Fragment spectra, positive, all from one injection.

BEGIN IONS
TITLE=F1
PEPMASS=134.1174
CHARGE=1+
45.034 74 C2H5O+ (loss of C4H11NO)
74.060 109 C3H8NO+ (loss of C3H8O)
86.096 999 C5H12N+ (loss of CH4O2)
106.063 71
107.059 97
END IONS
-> C6H16NO2+; most likely C6H15NO2 as [M+H]+. No structure assigned. Confidence 0.89. RT = 7 s

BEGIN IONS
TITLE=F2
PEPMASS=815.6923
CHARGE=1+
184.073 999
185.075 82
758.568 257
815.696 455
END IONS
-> Tentatively the lipid SM 42:2;O2 (C47H93N2O6P, [M+H]+). What was isolated is the M+2 isotope of that ion. Confidence 0.60. RT = 75 s

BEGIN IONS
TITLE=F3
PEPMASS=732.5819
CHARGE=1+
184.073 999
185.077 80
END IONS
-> Best ion formula, uncertain: C41H81NO7P+. RT = 67 s

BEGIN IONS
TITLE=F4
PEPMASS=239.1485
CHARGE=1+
45.034 999 C2H5O+
71.048 48
89.060 426 C4H9O2+
133.087 102
END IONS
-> Likely pentaethylene glycol, OCCOCCOCCOCCOCCO or a close isomer (C10H22O6, [M+H]+). Likely class: Organooxygen compounds. Confidence 0.80. RT = 106 s.
Chance of each structure for C10H22O6 [M+H]+: pentaethylene glycol, OCCOCCOCCOCCOCCO: 33%; something else: 67%

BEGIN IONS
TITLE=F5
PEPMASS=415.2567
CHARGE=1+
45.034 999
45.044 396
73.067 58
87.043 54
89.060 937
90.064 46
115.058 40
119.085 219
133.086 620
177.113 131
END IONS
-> Fragments with one fitting formula: 133.086 C6H13O3+, 119.085 C9H11+, 89.060 C4H9O2+, 45.034 C2H5O+. Often a marker: 133.086 (polyethylene glycol unit), 89.060 (polyethylene glycol unit); isomers are possible. RT = 117 s

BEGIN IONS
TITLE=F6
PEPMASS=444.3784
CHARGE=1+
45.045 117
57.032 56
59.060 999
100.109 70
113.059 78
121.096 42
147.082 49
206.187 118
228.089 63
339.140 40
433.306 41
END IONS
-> Fragments with one fitting formula: 113.059 C6H9O2+, 59.060 C2H7N2+. Formula candidates: C24H50N3O4+, score 0.16. RT = 46 s

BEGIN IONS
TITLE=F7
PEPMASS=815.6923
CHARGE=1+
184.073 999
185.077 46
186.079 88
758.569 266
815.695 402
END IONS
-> Probably SM 42:2;O2, C47H93N2O6P, as [M+H]+. What was isolated is the M+2 isotope of that ion. Confidence 0.74. RT = 122 s

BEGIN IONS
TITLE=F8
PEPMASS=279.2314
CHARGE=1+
41.041 99
55.054 71 C4H7+
67.055 999 C5H7+
69.070 94 C5H9+
71.085 84 C5H11+
81.070 542 C6H9+
91.055 118 C7H7+
93.068 57
95.086 497 C7H11+
107.084 108
125.013 97
137.131 73
145.100 102
149.024 67
149.129 79
197.051 73
219.173 146 C15H23O+ (loss of C3H8O)
220.173 85
END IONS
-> Composition C18H31O2+; not identified further. Likely class: Fatty Acyls. Confidence 1.00. RT = 89 s

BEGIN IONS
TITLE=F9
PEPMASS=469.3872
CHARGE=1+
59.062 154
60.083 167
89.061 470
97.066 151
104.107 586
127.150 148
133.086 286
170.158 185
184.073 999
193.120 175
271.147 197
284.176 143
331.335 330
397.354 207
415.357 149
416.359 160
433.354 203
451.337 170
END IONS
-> Neutral losses: 3 H2O to 415.357. Fragments with one fitting formula: 133.086 C6H13O3+, 104.107 C5H14NO+. Often a marker: 133.086 (polyethylene glycol unit), 104.107 (choline); isomers are possible. RT = 90 s

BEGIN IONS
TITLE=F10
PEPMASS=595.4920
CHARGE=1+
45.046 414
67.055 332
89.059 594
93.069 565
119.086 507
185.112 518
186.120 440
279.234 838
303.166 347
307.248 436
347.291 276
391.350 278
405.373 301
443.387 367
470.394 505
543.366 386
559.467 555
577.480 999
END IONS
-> Best ion formula, uncertain: C36H67O6+. RT = 90 s

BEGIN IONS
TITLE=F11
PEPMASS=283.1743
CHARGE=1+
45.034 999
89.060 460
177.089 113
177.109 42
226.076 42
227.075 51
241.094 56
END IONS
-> Fragments with one fitting formula: 89.060 C4H9O2+, 45.034 C2H5O+. Often a marker: 89.060 (polyethylene glycol unit); isomers are possible. Formula candidates: C12H27O7+, score 0.38. RT = 84 s

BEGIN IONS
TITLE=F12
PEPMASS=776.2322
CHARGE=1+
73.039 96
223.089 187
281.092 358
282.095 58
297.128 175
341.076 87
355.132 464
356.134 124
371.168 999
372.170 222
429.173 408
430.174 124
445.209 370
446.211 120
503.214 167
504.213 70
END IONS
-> Reads as siloxane background ion. A better scan would help confirm this. Confidence 0.93. RT = 54 s

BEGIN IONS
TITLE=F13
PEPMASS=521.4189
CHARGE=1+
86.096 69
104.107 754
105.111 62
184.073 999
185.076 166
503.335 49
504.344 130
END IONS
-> Fragments with one fitting formula: 104.107 C5H14NO+, 86.096 C5H12N+. Often a marker: 104.107 (choline); isomers are possible. RT = 92 s

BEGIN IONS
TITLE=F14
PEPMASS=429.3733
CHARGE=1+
81.070 164 C6H9+
149.097 143
163.112 122 C11H15O+
165.090 999 C10H13O2+
176.084 153 C11H12O2+•
179.107 128 C11H15O2+
191.106 133 C12H15O2+
191.175 72
204.117 94
205.119 241
219.135 214
233.151 67
247.164 148
289.220 162
300.276 58
311.282 109
333.240 85
429.368 246 C29H49O2+ (precursor)
END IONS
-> Composition C29H49O2+; not identified further. A better scan would help confirm this. Confidence 0.94. RT = 58 s

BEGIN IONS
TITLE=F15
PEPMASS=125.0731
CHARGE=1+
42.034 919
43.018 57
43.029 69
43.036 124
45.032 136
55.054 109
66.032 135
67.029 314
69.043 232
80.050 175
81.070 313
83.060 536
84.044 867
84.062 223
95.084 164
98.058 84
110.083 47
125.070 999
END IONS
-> No confident match or formula. RT = 6 s

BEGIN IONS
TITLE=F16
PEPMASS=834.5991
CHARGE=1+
146.981 27
184.073 612 C5H15NO4P+
236.235 28
834.599 999 C48H85NO8P+ (precursor)
END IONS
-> [M+H]+ of PC 40:6, C48H84NO8P. A better scan would help confirm this. Confidence 0.91. RT = 92 s

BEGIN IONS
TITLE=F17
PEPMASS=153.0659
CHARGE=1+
55.054 87 C4H7+ (loss of C3H2N2O2)
66.047 27
67.042 70
69.068 69
70.029 27 C3H4NO+ (loss of C4H5NO)
77.040 81
78.033 111 C5H4N+ (loss of C2H5NO2)
82.064 50 C5H8N+ (loss of C2HNO2)
87.023 28
91.053 87
92.049 85 C6H6N+ (loss of CH3NO2)
106.067 27
107.062 65
108.044 472 C6H6NO+ (loss of CH3NO)
110.061 272
135.054 49
136.038 206
153.065 999 C7H9N2O2+ (precursor)
END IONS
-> Best ion formula, uncertain: C7H9N2O2+. This ion alone may not settle the call. Confidence 0.66. RT = 82 s

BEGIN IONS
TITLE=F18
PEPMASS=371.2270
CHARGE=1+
45.034 741 C2H5O+
45.044 294
85.027 41
89.060 999 C4H9O2+
133.086 564 C6H13O3+
177.112 81 C8H17O4+
END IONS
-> Best ion formula, uncertain: C16H35O9+. Confidence 0.85. RT = 112 s

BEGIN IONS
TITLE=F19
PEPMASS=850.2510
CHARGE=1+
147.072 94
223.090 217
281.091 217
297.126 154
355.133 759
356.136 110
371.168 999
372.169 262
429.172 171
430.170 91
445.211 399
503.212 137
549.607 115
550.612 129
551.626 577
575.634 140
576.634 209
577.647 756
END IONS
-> Reads as siloxane background ion. A better scan would help confirm this. Confidence 0.93. RT = 55 s

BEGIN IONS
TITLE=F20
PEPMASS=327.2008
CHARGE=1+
45.034 952 C2H5O+
71.048 92
87.044 111 C4H7O2+
89.059 999 C4H9O2+
133.085 394
177.111 118 C8H17O4+
184.058 130
282.242 75
308.026 56
END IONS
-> Tentatively heptaethylene glycol, OCCOCCOCCOCCOCCOCCOCCO (C14H30O8, [M+H]+). This ion alone may not settle the call. Confidence 0.52. RT = 45 s

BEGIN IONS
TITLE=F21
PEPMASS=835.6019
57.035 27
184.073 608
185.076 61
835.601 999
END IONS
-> Probably PC 40:6, C48H84NO8P, as [M+H]+. What was isolated is the M+1 isotope of that ion. Confidence 0.90. RT = 104 s

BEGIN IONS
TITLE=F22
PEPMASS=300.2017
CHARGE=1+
45.034 539 C2H5O+
85.028 47 C4H5O2+
89.060 999 C4H9O2+ (piece *CCOCCO)
133.086 163 C6H13O3+ (piece *CCOCCOCCO)
177.112 56
241.096 61
255.114 143
END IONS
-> [M+NH4]+ of C12H26O7, probably Hexaethylene glycol, OCCOCCOCCOCCOCCOCCO. Confidence 0.89. RT = 110 s.
Chance of each structure for C12H26O7 [M+NH4]+: Hexaethylene glycol, OCCOCCOCCOCCOCCOCCO: 89%; something else: 11%

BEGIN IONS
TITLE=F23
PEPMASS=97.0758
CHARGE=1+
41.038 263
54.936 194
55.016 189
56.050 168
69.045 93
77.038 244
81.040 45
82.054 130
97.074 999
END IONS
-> Neutral losses: C2H4 to 69.045. Fragments with one fitting formula: 69.045 C3H5N2+, 56.050 C3H6N+, 41.038 C3H5+. RT = 47 s

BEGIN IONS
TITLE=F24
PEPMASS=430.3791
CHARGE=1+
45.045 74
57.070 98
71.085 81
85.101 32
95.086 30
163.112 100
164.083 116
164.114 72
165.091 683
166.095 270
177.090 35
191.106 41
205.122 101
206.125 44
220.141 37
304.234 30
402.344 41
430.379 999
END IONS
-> Fragments with one fitting formula: 163.112 C11H15O+, 71.085 C5H11+, 57.070 C4H9+. RT = 56 s

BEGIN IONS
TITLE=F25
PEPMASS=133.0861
45.034 999 C2H5O+ (loss of C4H8O2)
77.036 109
105.069 149
118.064 115
END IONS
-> Best ion formula, uncertain: C6H13O3+. Confidence 0.54. RT = 34 s

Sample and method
Species: Homo sapiens
Mass spectrometer: 6545 Q-TOF LC/MS
Dose: 10 uL injection
Data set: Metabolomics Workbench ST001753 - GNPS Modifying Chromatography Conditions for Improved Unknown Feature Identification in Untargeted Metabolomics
